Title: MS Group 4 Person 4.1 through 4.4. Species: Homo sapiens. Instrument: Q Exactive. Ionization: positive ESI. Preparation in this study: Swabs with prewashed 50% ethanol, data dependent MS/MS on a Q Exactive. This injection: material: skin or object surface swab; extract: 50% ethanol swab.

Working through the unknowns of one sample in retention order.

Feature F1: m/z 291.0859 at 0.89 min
**> 30 %** 123.0443 [C7H7O2+ loss of C8H8O4] 139.0390 [C7H7O3+ loss of C8H8O3]
**5–30 %** 84.0450 113.9640 131.0832 136.0757 147.0439 [C9H7O2+ loss of C6H8O4] 159.0784 160.1331 165.0568 182.0811 247.1079 265.0046 291.0865 [C15H15O6+ precursor]
Annotation?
[M+H]+ of C15H14O6; best candidate, uncertain: epicatechin, Oc1cc(O)c2c(c1)OC(c1ccc(O)c(O)c1)C(O)C2. (p = 0.58).
Candidates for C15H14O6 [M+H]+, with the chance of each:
  epicatechin, Oc1cc(O)c2c(c1)OC(c1ccc(O)c(O)c1)C(O)C2 0.58
  Oc1cc(O)c(CC2OC2c2ccc(O)c(O)c2)c(O)c1 0.03
  2-(2,3-dihydroxyphenyl)-3,4-dihydro-2H-chromene-3,5,7-triol, Oc1cc(O)c2c(c1)OC(c1cccc(O)c1O)C(O)C2 0.03
  other 0.36

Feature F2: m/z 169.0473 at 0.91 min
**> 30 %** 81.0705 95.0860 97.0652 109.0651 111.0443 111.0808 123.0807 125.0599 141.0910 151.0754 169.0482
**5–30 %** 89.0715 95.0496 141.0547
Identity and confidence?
Best ion formula, uncertain: C6H10NaO4+. This scan alone may not settle the call. Much of the strong signal is not assigned to this ion.

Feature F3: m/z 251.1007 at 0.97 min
**> 30 %** 120.0810 [C8H10N+ loss of C2H6NNaO4] 166.0863 [C9H12NO2+ loss of CH4NNaO2] 235.1077 251.1007 [C10H16N2NaO4+ precursor]
**5–30 %** 97.0654 [C6H9O+ loss of C4H7N2NaO3] 107.0871 121.0399 [C6H5N2O+ loss of C4H11NaO3] 125.0962 [C8H13O+ loss of C2H3N2NaO3] 143.1067 [C8H15O2+ loss of C2HN2NaO2] 152.0339 [C7H6NO3+ loss of C3H10NNaO] 163.0966 [C7H15O4+ loss of C3HN2Na] 183.0992 [C8H16NaO3+ loss of C2N2O] 193.0866 207.1130
Which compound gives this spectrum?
Ion C10H16N2NaO4+, likely [M+Na]+ of C10H16N2O4; structure open. Another ion of the same compound would help confirm this. (p = 0.72)

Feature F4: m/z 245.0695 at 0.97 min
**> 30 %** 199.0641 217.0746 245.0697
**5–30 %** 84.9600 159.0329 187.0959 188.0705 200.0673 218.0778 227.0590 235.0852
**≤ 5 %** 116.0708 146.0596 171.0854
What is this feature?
Likely metal adduct ion. (p = 0.85)

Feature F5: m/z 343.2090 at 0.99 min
**> 30 %** 183.0991 [C8H16NaO3+ loss of C8H16O3]
**5–30 %** 114.0915 125.0979 136.0757 143.1067 [C8H15O2+] 181.0495 184.1026 203.0223 215.0367 221.0326 312.1972 327.1150
**≤ 5 %** 110.0730 217.0779
Identity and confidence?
Best ion formula, uncertain: C16H32NaO6+. (p = 0.85)

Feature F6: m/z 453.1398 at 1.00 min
**> 30 %** 123.0442 [C7H7O2+] 139.0389 [C7H7O3+] 291.0860 [C15H15O6+ loss of C6H10O5]
**5–30 %** 140.0424 147.0439 [C9H7O2+] 165.0546 [C9H9O3+] 188.0704 207.0682 227.0829 292.0899
**≤ 5 %** 85.0298 124.0491 140.0699 273.0807
Which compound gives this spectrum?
Tentatively Catechin 7-O-glucopyranoside, OCC1OC(Oc2cc(O)c3c(c2)OC(c2ccc(O)c(O)c2)C(O)C3)C(O)C(O)C1O or a related isomer (C21H24O11, [M+H]+). (p = 0.50).
Candidates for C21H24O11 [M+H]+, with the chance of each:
  Catechin 7-O-glucopyranoside, OCC1OC(Oc2cc(O)c3c(c2)OC(c2ccc(O)c(O)c2)C(O)C3)C(O)C(O)C1O 0.50
  Catechin-5-O-glucoside, OCC1OC(Oc2cc(O)cc3c2CC(O)C(c2ccc(O)c(O)c2)O3)C(O)C(O)C1O 0.17
  Catechin 4'-O-glucopyranoside, OCC1OC(Oc2ccc(C3Oc4cc(O)cc(O)c4CC3O)cc2O)C(O)C(O)C1O 0.07
  Catechin 3'-glucoside, OCC1OC(Oc2cc(C3Oc4cc(O)cc(O)c4CC3O)ccc2O)C(O)C(O)C1O 0.05
  other 0.21

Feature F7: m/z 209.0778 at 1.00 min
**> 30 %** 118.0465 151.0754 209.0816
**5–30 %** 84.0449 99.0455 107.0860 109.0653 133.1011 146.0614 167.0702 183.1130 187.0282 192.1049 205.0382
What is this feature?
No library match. No confident formula. By mass alone: 109.0653 C7H9O+, 107.0860 C8H11+.

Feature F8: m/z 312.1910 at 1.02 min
**> 30 %** 110.0716 [C5H8N3+] 266.1862 [C14H24N3O2+ loss of CH2O2] 312.1915 [C15H26N3O4+ precursor]
**5–30 %** 156.0790 183.0993 [C8H13N3O2+•] 217.0747 267.0519 267.1906
**≤ 5 %** 112.0872 [C5H10N3+] 114.0931 136.0757 [C8H10NO+ loss of C7H16N2O3] 139.0520 151.0410 199.0674
Best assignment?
Ion C15H26N3O4+, likely [M+H]+ of C15H25N3O4; structure open. Likely class: Carboxylic acids and derivatives. (p = 0.78)

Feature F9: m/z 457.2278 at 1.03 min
**> 30 %** 118.0865 [C5H12NO2+] 183.1128 [C9H15N2O2+] 229.1183 [C10H17N2O4+]
**5–30 %** 84.0450 [C4H6NO+] 140.0700 [C7H10NO2+] 184.1190 188.0725 211.1108 230.1214 297.0397
**≤ 5 %** 156.0783 229.1572 245.0734 285.0800
Annotation?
Best ion formula, uncertain: C20H33N4O8+. (p = 0.79)

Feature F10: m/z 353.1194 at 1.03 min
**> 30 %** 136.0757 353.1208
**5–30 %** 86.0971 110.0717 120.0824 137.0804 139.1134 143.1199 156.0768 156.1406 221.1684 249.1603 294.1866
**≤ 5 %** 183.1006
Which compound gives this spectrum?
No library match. No confident formula. By mass alone: 156.0768 C6H10N3O2+, 136.0757 C8H10NO+, 86.0971 C5H12N+. Often a marker: 136.0757 (tyrosine immonium), 86.0971 (leucine or isoleucine immonium); isomers are possible.

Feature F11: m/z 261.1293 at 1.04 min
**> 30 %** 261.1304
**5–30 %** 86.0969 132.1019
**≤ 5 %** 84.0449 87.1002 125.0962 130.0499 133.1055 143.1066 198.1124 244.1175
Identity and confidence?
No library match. No confident formula. By mass alone: 125.0962 C8H13O+.

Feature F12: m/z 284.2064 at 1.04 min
**> 30 %** 89.0602 [C4H9O2+ loss of C8H21NO4] 133.0859 [C6H13O3+ loss of C6H17NO3] 239.1487 [C10H23O6+ loss of C2H7N]
**5–30 %** 177.1121 240.1521
**≤ 5 %** 90.0634 134.0892 151.0963 [C6H15O4+ loss of C6H15NO2] 195.1225 217.0742 241.1540 257.0802 279.9693 284.2050 [C12H30NO6+ precursor]
Which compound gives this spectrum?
[M+NH4]+ of C12H26O6; best candidate, uncertain: 3,6,9,12,15-Pentaoxaheptadecan-1-ol, CCOCCOCCOCCOCCOCCO. Likely class: Organooxygen compounds. (p = 0.55).
Candidates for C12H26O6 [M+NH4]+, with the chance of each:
  3,6,9,12,15-Pentaoxaheptadecan-1-ol, CCOCCOCCOCCOCCOCCO 0.55
  other 0.45

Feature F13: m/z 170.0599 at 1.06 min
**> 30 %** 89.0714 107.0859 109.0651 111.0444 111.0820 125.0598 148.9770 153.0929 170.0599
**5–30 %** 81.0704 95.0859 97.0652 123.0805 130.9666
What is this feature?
Ion formula C11H8NO+; adduct and structure open. Another ion of the same compound would help confirm this. Much of the strong signal is not assigned to this ion.

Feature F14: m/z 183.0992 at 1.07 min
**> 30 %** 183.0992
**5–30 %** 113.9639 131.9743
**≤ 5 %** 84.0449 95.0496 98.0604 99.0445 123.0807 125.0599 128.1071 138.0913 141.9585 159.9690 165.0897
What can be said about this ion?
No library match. No confident formula. Neutral losses: H2O to 165.0897. By mass alone: 138.0913 C8H12NO+, 125.0599 C7H9O2+.

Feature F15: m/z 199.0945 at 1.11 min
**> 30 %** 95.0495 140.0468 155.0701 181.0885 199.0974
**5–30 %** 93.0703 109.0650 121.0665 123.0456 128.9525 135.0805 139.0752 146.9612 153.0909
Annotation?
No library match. No confident formula. By mass alone: 155.0701 C8H11O3+.

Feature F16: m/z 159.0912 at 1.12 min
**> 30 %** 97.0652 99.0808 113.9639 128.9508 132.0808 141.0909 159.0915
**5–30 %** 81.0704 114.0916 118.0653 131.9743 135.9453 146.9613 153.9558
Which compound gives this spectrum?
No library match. No confident formula. Neutral losses: HCN to 132.0808. By mass alone: 132.0808 C9H10N+, 118.0653 C8H8N+, 99.0808 C6H11O+, 97.0652 C6H9O+, 81.0704 C6H9+.

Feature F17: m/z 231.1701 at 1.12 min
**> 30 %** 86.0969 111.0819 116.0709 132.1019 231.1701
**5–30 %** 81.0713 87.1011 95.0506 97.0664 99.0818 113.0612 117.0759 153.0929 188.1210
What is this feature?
Ion C11H23N2O3+, likely [M+H]+ of C11H22N2O3; structure open.

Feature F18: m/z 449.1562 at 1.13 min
**> 30 %** 130.0499 [C5H8NO3+] 147.0763 [C5H11N2O3+] 151.0389 [C8H7O3+] 188.0706 [C11H10NO2+] 205.0971 [C11H13N2O2+] 303.0858 [C16H15O6+ loss of C5H10N2O3]
**5–30 %** 84.0457 123.0444 [C7H7O2+] 139.0405 146.0599 [C9H8NO+] 165.0568 181.0520 189.0736 304.0892
Which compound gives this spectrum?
Ion C21H25N2O9+, likely [M+H]+ of C21H24N2O9; structure open. (p = 0.84).
Candidates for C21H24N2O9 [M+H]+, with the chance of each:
  NC(=O)CCC(NCc1c(O)cc(O)c2c1OC(c1ccc(O)c(O)c1)C(O)C2)C(=O)O (in silico) 0.15
  other 0.85

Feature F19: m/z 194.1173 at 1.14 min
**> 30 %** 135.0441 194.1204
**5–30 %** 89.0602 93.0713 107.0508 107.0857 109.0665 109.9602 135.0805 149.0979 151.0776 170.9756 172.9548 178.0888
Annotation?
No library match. No confident formula. Neutral losses: C3H9N to 135.0441. By mass alone: 135.0805 C9H11O+, 107.0857 C8H11+, 89.0602 C4H9O2+. Often a marker: 89.0602 (polyethylene glycol unit); isomers are possible.

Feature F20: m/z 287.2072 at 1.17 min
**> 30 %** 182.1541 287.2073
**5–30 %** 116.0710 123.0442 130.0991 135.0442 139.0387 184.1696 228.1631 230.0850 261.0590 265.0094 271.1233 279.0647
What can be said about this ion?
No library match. No confident formula. By mass alone: 116.0710 C5H10NO2+.

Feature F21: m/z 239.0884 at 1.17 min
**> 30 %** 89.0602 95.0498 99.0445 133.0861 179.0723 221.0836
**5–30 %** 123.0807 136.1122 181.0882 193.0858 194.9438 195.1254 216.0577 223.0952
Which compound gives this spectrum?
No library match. No confident formula. By mass alone: 133.0861 C6H13O3+, 123.0807 C8H11O+, 99.0445 C5H7O2+, 95.0498 C6H7O+, 89.0602 C4H9O2+. Often a marker: 133.0861 (polyethylene glycol unit), 89.0602 (polyethylene glycol unit); isomers are possible.

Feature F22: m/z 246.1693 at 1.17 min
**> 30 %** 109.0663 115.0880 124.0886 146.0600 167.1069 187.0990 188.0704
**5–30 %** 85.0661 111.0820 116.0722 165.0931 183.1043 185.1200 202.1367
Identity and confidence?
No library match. No confident formula.

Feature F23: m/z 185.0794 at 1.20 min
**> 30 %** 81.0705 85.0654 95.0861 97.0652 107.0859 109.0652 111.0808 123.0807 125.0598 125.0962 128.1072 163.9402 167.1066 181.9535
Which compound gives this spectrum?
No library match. No confident formula. By mass alone: 125.0962 C8H13O+, 125.0598 C7H9O2+, 123.0807 C8H11O+, 111.0808 C7H11O+, 109.0652 C7H9O+, 107.0859 C8H11+, 97.0652 C6H9O+, 95.0861 C7H11+, 85.0654 C5H9O+.

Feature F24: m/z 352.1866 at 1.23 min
**> 30 %** 86.0969 [C5H12N+] 136.0757 [C8H10NO+] 249.1596 [C14H21N2O2+ loss of C3H5NO3]
**5–30 %** 120.0822 137.0808 143.1181 [C7H15N2O+] 189.1260 221.1683 277.1602 335.1644
**≤ 5 %** 110.0724 121.0411 250.1664 294.1843
What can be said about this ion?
Tentatively Tyr-Leu-Gly, CC(C)CC(NC(=O)C(N)Cc1ccc(O)cc1)C(=O)NCC(=O)O or a related isomer (C17H25N3O5, [M+H]+). (p = 0.52).
Candidates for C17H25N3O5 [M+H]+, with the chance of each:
  Tyr-Leu-Gly, CC(C)CC(NC(=O)C(N)Cc1ccc(O)cc1)C(=O)NCC(=O)O 0.40
  Tyr-Ile-Gly, CCC(C)C(NC(=O)C(N)Cc1ccc(O)cc1)C(=O)NCC(=O)O 0.11
  other 0.49

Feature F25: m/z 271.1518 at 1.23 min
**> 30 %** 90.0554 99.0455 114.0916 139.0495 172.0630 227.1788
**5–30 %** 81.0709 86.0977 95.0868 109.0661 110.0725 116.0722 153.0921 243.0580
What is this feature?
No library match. No confident formula. By mass alone: 114.0916 C6H12NO+, 90.0554 C3H8NO2+.

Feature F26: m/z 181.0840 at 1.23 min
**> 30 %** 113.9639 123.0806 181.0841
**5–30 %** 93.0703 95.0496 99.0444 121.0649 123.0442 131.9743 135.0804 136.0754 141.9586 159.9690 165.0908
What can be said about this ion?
Best ion formula, uncertain: C8H14NaO3+. This spectrum alone may not be enough to confirm it.

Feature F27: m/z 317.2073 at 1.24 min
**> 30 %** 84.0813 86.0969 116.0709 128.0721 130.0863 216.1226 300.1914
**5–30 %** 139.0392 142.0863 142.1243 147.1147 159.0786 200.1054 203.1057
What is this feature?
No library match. No confident formula. By mass alone: 142.0863 C7H12NO2+, 139.0392 C7H7O3+, 130.0863 C6H12NO2+, 116.0709 C5H10NO2+, 86.0969 C5H12N+, 84.0813 C5H10N+. Often a marker: 86.0969 (leucine or isoleucine immonium), 84.0813 (lysine or pipecolate immonium); isomers are possible.

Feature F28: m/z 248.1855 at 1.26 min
**> 30 %** 85.0654 [C5H9O+ loss of C7H17NO3] 111.0806 [C7H11O+ loss of C5H15NO3] 167.1066 [C10H15O2+ loss of C2H11NO2] 185.1172 [C10H17O3+ loss of C2H9NO]
**5–30 %** 95.0869 99.0445 [C5H7O2+ loss of C7H19NO2] 107.0870 109.0661 121.1027 123.0818 125.0975 136.0752 195.1042 226.9579
Annotation?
Ion C12H26NO4+, likely [M+NH4]+ of C12H22O4; structure open. (p = 0.82)

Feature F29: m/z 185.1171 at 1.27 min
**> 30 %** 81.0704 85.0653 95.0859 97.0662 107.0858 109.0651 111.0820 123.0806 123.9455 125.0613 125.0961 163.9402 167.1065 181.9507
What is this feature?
Ion C10H17O3+, likely [M+H]+ of C10H16O3; structure open.
